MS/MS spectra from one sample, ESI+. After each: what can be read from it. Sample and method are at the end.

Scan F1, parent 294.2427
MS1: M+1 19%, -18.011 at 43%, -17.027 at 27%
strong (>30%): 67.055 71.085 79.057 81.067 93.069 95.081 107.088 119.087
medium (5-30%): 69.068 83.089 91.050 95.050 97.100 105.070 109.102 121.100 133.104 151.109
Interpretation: Ion formula C16H33NNaO2+; adduct and structure open. Another ion of the same compound would help confirm this. Retention time: 0.6 min.

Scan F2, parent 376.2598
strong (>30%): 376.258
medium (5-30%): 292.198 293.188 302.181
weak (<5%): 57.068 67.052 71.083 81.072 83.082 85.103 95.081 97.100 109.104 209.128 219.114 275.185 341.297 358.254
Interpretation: Ion formula probably C21H34N3O3+. Retention time: 0.6 min.

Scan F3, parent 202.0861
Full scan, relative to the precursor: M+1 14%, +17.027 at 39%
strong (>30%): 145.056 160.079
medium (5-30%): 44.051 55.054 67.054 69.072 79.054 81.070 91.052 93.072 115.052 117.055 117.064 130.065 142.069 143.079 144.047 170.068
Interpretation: Ion formula probably C12H12NO2+. This scan alone may not settle the call. Some main peaks are unassigned, so the spectrum may be mixed. Retention time: 0.6 min.

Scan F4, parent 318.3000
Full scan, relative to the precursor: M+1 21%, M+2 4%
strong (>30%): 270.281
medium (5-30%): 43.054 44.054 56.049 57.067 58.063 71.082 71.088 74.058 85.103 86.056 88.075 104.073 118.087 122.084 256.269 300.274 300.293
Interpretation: Formula candidates: C18H40NO3+ (score 0.78, explains 41%). The first would be C18H39NO3 as [M+H]+. By mass alone: 118.087 C5H12NO2+, 88.075 C4H10NO+, 56.049 C3H6N+, 43.054 C3H7+. Retention time: 0.6 min.

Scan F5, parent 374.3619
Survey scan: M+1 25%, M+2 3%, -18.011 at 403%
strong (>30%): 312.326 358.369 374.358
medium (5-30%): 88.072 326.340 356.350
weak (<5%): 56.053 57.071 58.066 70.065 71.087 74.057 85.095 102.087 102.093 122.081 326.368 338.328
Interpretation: Formula candidates: C22H48NO3+ (score 0.90, explains 67%). The first would be C22H47NO3 as [M+H]+. Losses from the precursor: H2O to 356.350. By mass alone: 122.081 C4H12NO3+, 102.093 C5H12NO+. Retention time: 0.6 min.

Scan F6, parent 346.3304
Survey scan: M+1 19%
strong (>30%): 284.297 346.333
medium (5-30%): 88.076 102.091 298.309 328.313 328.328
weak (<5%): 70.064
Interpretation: [M+H]+ of C20H43NO3; a weak lead is 2-[2-(2-hydroxyethoxy)ethyl-tetradecylamino]ethanol, CCCCCCCCCCCCCCN(CCO)CCOCCO or something close to it. Class: Organonitrogen compounds. (p = 0.51). Retention time: 0.6 min.
Possible structures for C20H43NO3 [M+H]+ (probability): 2-[2-(2-hydroxyethoxy)ethyl-tetradecylamino]ethanol, CCCCCCCCCCCCCCN(CCO)CCOCCO: 45%; other: 55%

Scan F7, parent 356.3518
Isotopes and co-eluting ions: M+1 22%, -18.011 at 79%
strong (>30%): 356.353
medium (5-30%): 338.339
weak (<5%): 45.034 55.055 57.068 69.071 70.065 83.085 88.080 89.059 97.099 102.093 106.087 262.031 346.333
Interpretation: [M+H]+ of C22H45NO2; a weak lead is n-oleyldiethanolamine, CCCCCCCCC=CCCCCCCCCN(CCO)CCO or something close to it. (p = 0.58). Retention time: 0.6 min.
Possible structures for C22H45NO2 [M+H]+ (probability): n-oleyldiethanolamine, CCCCCCCCC=CCCCCCCCCN(CCO)CCO: 58%; other: 42%

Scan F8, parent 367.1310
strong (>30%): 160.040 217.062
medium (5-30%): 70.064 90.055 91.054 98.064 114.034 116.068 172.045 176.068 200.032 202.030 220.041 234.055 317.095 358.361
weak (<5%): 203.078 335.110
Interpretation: Ion C17H23N2O5S+, likely [M+H]+ of C17H22N2O5S; structure open. This scan alone may not settle the call. (p = 0.74). Retention time: 0.6 min.
Possible structures for C17H22N2O5S [M+H]+ (probability): COC(=O)C(NC(=O)Cc1ccccc1)C1NC(C(=O)O)C(C)(C)S1: 34%; other: 66%

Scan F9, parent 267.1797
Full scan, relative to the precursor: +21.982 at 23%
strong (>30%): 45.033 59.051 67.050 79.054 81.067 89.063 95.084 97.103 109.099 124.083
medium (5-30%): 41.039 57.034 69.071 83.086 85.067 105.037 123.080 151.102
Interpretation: Ion formula probably C12H27O6+. The call may need more than this one scan. Some main peaks are unassigned, so the spectrum may be mixed. Retention time: 0.6 min.

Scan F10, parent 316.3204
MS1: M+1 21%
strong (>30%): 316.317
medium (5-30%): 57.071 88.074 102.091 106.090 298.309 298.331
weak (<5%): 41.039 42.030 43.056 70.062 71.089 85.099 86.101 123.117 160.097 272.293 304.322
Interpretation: Losses from the precursor: H2O to 298.309. By mass alone: 57.071 C4H9+, 41.039 C3H5+. Retention time: 0.6 min.

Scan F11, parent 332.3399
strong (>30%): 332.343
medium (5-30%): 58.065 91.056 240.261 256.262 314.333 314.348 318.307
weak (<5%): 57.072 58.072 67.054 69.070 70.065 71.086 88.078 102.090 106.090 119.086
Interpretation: By mass alone: 119.086 C9H11+, 71.086 C5H11+, 70.065 C4H8N+, 69.070 C5H9+, 58.065 C3H8N+. Often a marker: 70.065 (proline immonium); isomers are possible. Retention time: 0.6 min.

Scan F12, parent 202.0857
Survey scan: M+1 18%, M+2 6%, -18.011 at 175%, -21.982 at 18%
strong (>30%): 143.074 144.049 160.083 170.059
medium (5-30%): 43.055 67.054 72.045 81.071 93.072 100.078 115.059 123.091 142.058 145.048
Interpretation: Ion formula C12H12NO2+; adduct and structure open. This scan alone may not settle the call. Some main peaks are unassigned, so the spectrum may be mixed. Retention time: 0.6 min.

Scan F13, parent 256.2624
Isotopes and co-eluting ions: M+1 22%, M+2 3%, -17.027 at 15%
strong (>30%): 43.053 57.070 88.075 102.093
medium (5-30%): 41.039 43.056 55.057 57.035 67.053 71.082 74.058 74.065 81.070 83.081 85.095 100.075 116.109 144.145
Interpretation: Formula candidates: C16H34NO+ (score 0.67, explains 48%). The first would be C16H33NO as [M+H]+. By mass alone: 102.093 C5H12NO+, 88.075 C4H10NO+, 57.070 C4H9+, 43.053 C3H7+, 41.039 C3H5+. Retention time: 0.6 min.

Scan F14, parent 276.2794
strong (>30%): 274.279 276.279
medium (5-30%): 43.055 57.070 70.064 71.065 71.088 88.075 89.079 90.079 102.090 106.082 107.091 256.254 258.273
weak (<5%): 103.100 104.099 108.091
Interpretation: By mass alone: 70.064 C4H8N+, 57.070 C4H9+, 43.055 C3H7+. Often a marker: 70.064 (proline immonium); isomers are possible. Retention time: 0.6 min.

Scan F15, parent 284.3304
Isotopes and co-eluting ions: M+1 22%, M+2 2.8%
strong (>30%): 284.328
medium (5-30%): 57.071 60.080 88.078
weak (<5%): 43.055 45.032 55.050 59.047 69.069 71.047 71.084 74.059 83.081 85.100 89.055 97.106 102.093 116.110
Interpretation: By mass alone: 74.059 C3H8NO+, 60.080 C3H10N+, 57.071 C4H9+, 45.032 C2H5O+, 43.055 C3H7+. Retention time: 0.6 min.

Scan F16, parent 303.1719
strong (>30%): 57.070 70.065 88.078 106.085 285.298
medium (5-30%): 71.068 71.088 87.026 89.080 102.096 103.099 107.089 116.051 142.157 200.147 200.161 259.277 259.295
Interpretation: By mass alone: 106.085 C4H12NO2+, 103.099 C3H11N4+, 70.065 C4H8N+, 57.070 C4H9+. Often a marker: 70.065 (proline immonium); isomers are possible. The spectrum may be mixed. Retention time: 0.6 min.

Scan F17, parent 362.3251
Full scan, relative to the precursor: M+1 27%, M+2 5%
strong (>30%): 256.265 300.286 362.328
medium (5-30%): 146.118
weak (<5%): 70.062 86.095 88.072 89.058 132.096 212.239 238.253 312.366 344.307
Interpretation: Ion formula C20H44NO4+; adduct and structure open. This scan alone may not settle the call. Retention time: 0.6 min.

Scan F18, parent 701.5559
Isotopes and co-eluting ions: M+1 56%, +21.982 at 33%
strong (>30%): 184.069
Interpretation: Ion formula C39H78N2O6P+; adduct and structure open. Retention time: 0.6 min.

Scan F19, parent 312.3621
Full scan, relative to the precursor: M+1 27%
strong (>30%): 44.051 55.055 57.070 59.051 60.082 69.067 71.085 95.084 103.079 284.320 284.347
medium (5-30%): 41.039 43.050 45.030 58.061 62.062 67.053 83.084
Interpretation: By mass alone: 71.085 C5H11+, 60.082 C3H10N+, 59.051 C3H7O+, 57.070 C4H9+, 55.055 C4H7+. Retention time: 0.6 min.

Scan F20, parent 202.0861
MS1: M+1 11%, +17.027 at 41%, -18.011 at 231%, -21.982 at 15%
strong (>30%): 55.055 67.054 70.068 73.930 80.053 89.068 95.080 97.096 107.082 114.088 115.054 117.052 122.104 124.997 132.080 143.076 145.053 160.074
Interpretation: Ion formula probably C12H12NO2+. This scan alone may not settle the call. Some main peaks are unassigned, so the spectrum may be mixed. Retention time: 0.7 min.

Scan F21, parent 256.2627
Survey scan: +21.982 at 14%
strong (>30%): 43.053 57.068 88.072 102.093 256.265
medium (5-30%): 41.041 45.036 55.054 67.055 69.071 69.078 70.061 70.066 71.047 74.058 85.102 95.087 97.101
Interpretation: Ion formula C16H34NO+; adduct and structure open. Retention time: 0.7 min.

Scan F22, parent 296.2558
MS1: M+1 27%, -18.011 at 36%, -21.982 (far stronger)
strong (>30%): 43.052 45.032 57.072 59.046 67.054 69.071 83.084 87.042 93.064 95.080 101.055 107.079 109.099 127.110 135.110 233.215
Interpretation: Ion formula C18H34NO2+; adduct and structure open. This scan alone may not settle the call. Some main peaks are unassigned, so the spectrum may be mixed. Retention time: 0.7 min.

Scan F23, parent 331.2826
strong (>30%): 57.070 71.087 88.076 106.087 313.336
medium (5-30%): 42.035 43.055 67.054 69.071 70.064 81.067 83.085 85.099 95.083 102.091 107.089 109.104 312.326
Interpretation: By mass alone: 106.087 C4H12NO2+, 88.076 C4H10NO+, 70.064 C4H8N+, 57.070 C4H9+, 43.055 C3H7+. Often a marker: 70.064 (proline immonium); isomers are possible. The spectrum may be mixed. Retention time: 0.7 min.

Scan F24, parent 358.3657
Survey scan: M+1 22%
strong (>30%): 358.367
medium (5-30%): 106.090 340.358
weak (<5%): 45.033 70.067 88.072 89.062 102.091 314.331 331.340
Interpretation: Ion formula probably C22H48NO2+. This scan alone may not settle the call. Retention time: 0.7 min.

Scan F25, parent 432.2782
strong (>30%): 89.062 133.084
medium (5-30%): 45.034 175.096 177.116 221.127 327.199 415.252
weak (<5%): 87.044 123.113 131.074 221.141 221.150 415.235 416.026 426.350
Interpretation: Ion formula C18H42NO10+; adduct and structure open. Class: Organooxygen compounds. (p = 1.00). Retention time: 0.7 min.

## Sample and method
Source: Homo sapiens
MS platform: ABI Sciex 6600 TripleTOF
Run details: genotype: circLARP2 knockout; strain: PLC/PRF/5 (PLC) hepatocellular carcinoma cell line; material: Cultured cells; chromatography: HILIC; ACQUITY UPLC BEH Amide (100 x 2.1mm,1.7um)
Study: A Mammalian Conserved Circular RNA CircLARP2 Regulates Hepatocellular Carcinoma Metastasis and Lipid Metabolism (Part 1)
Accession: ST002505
